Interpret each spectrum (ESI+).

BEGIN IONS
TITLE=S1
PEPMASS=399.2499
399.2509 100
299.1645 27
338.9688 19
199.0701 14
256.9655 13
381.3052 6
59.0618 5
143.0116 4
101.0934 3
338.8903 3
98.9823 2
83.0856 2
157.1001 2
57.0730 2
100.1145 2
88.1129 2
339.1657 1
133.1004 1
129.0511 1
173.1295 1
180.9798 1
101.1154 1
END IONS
The ion is C18H40O7P+. This scan alone may not settle the call. RT = 3.5 min

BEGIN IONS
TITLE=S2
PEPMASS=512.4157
512.4147 100 C26H58NO8+ precursor
327.2002 34 C14H31O8+
133.0851 7 C6H13O3+
88.1135 7
495.3860 6 C26H55O8+ (loss of NH3)
177.1072 5
495.3680 5
345.2397 4
495.3976 4
435.3469 3
100.1145 2
89.0641 2
495.4073 2
184.0730 1
397.2991 1
97.0985 1
59.0651 1
209.1168 1
END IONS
[M+NH4]+ of C26H54O8; a weak lead is Dodecylheptaglycol, CCCCCCCCCCCCOCCOCCOCCOCCOCCOCCOCCO or something close to it. This scan alone may not settle the call. RT = 3.5 min.
Ranked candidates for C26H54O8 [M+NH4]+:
  Dodecylheptaglycol, CCCCCCCCCCCCOCCOCCOCCOCCOCCOCCOCCO (0.58)
  not listed (0.42)

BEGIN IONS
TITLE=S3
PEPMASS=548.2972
531.2729 100 C33H39O6+ (loss of NH3)
119.0852 20 C9H11+
548.3033 14 C33H42NO6+ precursor
397.1971 9
531.4385 8
411.1781 7 C24H27O6+
133.0648 6 C9H9O+
263.1307 5
251.2029 3
279.2303 3
449.3642 3
489.2343 3
279.2410 2
END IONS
C33H42NO6+; most likely C33H38O6 as [M+NH4]+. No structure assigned. RT = 3.5 min

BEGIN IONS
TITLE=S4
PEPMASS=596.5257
561.4863 100 C36H65O4+ (loss of H2O + NH3)
543.4750 63 C36H63O3+ (loss of 2 H2O + NH3)
579.4950 47 C36H67O5+ (loss of NH3)
525.4633 14 C36H61O2+ (loss of H9NO3)
100.1131 11
279.2320 4
515.4789 3
END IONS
Tentative composition C36H70NO5+. RT = 3.5 min

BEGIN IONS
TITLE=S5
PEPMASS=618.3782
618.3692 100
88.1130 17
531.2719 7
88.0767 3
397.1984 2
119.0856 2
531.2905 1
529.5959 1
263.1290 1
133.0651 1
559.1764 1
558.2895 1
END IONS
Low-mass fragments fit 119.0856 C9H11+, 88.1130 C5H14N+, 88.0767 C4H10NO+. Formula candidates: C38H52NO6+, score 0.33. RT = 3.5 min

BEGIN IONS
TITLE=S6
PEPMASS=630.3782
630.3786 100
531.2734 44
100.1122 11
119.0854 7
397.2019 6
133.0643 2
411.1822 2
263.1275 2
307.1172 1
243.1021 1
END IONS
Low-mass fragments fit 119.0854 C9H11+, 100.1122 C6H14N+. Formula candidates: C39H52NO6+, score 0.18. RT = 3.5 min

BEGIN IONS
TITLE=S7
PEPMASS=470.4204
470.4190 100 C28H56NO4+ precursor
100.1123 50
435.3833 41 C28H51O3+ (loss of H2O + NH3)
453.4054 26
417.3765 10
453.3449 9
389.3789 6 C27H49O+ (loss of CH7NO3)
453.2180 6
83.0878 5
411.1677 5
435.4159 4
295.2686 4
88.1148 3
100.1329 3
417.3596 3
407.3791 3
410.3138 2
371.2890 2
350.2365 2
285.1751 2
101.1180 2
171.1351 2
END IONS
The ion is C28H56NO4+. Likely class: Fatty Acyls. This scan alone may not settle the call. RT = 3.5 min

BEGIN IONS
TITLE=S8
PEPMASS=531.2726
531.2758 100 C33H39O6+ precursor
119.0855 38 C9H11+
133.0650 11 C9H9O+
397.1998 8 C24H29O5+
411.1821 6 C24H27O6+
307.1201 3
235.1478 3 C18H19+
243.1018 3 C15H15O3+
263.1271 2 C15H19O4+
135.0828 1
END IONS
Tentative composition C33H39O6+. This ion alone may not settle the call. RT = 3.5 min

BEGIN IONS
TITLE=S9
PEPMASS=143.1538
143.1535 100 C8H19N2+ precursor
101.1076 20 C5H13N2+ (loss of C3H6)
59.0630 13
84.0814 9 C5H10N+ (loss of C3H9N)
102.0920 7
84.0962 1
60.0498 1
102.1186 1
125.0503 1
71.9555 1
END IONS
C8H19N2+; most likely C8H18N2 as [M+H]+. No structure assigned. Likely class: Organonitrogen compounds. RT = 3.5 min.
Ranked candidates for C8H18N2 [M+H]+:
  N,N'-di(propan-2-yl)ethene-1,2-diamine, CC(C)NC=CNC(C)C (0.06)
  N,N'-di(propan-2-yl)ethanimidamide, CC(=NC(C)C)NC(C)C (0.06)
  not listed (0.88)

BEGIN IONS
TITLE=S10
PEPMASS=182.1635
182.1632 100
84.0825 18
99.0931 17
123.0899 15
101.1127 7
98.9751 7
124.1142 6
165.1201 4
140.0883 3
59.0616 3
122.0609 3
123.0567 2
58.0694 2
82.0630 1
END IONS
Mass differences fit C3H9N to 123.0899. RT = 3.5 min

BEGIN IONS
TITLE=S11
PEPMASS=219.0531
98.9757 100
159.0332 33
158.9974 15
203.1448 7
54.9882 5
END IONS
Reads as metal adduct ion. RT = 3.5 min

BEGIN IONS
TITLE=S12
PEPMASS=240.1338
240.1354 100 C11H18N3O3+ precursor
127.0867 60 C6H11N2O+
85.0406 28 C3H5N2O+
223.1204 11
180.1174 8
181.0591 7
198.0867 7 C8H12N3O3+ (loss of C3H6)
198.1261 5
195.1182 5
181.1056 4
223.1648 4
155.1164 3
133.0834 3
199.0344 3
153.1085 3
85.0879 2
84.0780 2
140.0724 2
127.0480 2
180.9845 2
70.0651 2
115.0153 2
END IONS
C11H18N3O3+; most likely C11H17N3O3 as [M+H]+. No structure assigned. This scan alone may not settle the call. RT = 3.6 min

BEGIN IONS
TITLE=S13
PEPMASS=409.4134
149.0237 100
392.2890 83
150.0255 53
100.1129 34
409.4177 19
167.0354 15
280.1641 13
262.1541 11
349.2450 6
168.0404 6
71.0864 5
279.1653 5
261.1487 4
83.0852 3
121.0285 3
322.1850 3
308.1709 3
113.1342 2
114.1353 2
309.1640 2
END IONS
Low-mass fragments fit 100.1129 C6H14N+, 71.0864 C5H11+. RT = 3.6 min

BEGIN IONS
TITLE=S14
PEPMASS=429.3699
165.0910 100 C10H13O2+
429.3743 85 C29H49O2+ precursor
412.3785 23
383.3261 9
100.1137 8
88.1140 8
59.0633 7
137.0975 7
394.3717 6
177.0909 5 C11H13O2+
102.1296 5
128.0710 5
194.1672 4
411.3725 4
341.0085 4
149.1051 4
69.0703 3
205.1195 3
89.1151 3
132.1375 2
101.1099 2
END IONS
The ion is C29H49O2+. This scan alone may not settle the call. RT = 3.6 min

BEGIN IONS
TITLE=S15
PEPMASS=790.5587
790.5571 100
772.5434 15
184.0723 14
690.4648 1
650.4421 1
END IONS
Tentative composition C42H81NO10P+. RT = 3.6 min

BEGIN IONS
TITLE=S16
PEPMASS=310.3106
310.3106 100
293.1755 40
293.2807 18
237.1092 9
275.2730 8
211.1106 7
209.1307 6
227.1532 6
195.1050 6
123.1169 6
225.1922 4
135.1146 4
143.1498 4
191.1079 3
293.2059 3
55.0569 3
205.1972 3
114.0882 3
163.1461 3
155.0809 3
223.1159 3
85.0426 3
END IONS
Tentative composition C20H40NO+. RT = 3.6 min

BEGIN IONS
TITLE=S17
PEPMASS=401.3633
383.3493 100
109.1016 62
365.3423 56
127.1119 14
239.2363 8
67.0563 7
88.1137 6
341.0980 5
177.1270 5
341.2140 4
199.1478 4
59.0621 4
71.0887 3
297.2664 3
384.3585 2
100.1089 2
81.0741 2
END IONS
Mass differences fit 2 H2O to 365.3423. Low-mass fragments fit 109.1016 C8H13+. RT = 3.6 min

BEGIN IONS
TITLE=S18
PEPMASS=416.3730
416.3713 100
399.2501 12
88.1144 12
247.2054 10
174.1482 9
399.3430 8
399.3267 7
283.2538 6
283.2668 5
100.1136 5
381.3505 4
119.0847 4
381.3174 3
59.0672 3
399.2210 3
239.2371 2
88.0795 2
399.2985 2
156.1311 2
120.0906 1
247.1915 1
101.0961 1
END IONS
Tentative composition C24H50NO4+. RT = 3.6 min

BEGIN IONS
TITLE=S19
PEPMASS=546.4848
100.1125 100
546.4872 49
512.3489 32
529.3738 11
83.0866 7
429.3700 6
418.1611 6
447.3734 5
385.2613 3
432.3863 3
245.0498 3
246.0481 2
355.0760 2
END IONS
Low-mass fragments fit 100.1125 C6H14N+, 83.0866 C6H11+. RT = 3.6 min

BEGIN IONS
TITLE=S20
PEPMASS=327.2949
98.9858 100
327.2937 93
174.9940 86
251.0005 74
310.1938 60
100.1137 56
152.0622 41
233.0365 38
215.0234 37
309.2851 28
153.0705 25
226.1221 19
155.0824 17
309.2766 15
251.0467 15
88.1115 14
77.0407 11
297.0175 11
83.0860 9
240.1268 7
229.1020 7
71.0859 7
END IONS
Mass differences fit H2O to 309.2851. Low-mass fragments fit 88.1115 C5H14N+, 83.0860 C6H11+, 71.0859 C5H11+. RT = 3.6 min

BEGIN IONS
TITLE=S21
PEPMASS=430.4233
395.3869 100 C26H51O2+ (loss of H2O + NH3)
377.3787 38 C26H49O+ (loss of 2 H2O + NH3)
359.3656 12 C26H47+ (loss of H9NO3)
195.1733 7 C13H23O+
269.2457 5
100.1146 5
297.2728 4
149.1361 4
135.1204 4
153.1274 4
85.1015 4
279.2612 4
163.1467 3
237.2195 3
325.3100 3
191.1800 3
83.0849 3
181.1616 3
281.2455 3
233.2275 3
57.0758 3
71.0885 3
END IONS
C26H56NO3+; most likely C26H52O3 as [M+NH4]+. No structure assigned. Likely class: Fatty Acyls. RT = 3.6 min.
Ranked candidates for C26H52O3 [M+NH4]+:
  16-hydroxyhexacosanoic acid, CCCCCCCCCCC(O)CCCCCCCCCCCCCCC(=O)O (0.05)
  17-hydroxyhexacosanoic acid, CCCCCCCCCC(O)CCCCCCCCCCCCCCCC(=O)O (0.04)
  15-hydroxyhexacosanoic acid, CCCCCCCCCCCC(O)CCCCCCCCCCCCCC(=O)O (0.04)
  14-hydroxyhexacosanoic acid, CCCCCCCCCCCCC(O)CCCCCCCCCCCCC(=O)O (0.04)
  20-hydroxyhexacosanoic acid, CCCCCCC(O)CCCCCCCCCCCCCCCCCCC(=O)O (0.04)
  not listed (0.79)

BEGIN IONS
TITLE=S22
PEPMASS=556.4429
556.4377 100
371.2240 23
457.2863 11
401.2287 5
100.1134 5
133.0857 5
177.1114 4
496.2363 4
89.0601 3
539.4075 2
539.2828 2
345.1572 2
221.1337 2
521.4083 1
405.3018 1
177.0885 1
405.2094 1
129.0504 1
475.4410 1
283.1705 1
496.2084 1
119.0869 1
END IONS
Tentative composition C28H62NO9+. This scan alone may not settle the call. RT = 3.7 min

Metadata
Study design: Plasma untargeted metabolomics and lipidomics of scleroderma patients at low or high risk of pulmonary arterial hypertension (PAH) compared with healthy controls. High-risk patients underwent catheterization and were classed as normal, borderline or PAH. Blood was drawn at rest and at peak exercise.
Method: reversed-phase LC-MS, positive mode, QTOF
Run type: pooled QC
Data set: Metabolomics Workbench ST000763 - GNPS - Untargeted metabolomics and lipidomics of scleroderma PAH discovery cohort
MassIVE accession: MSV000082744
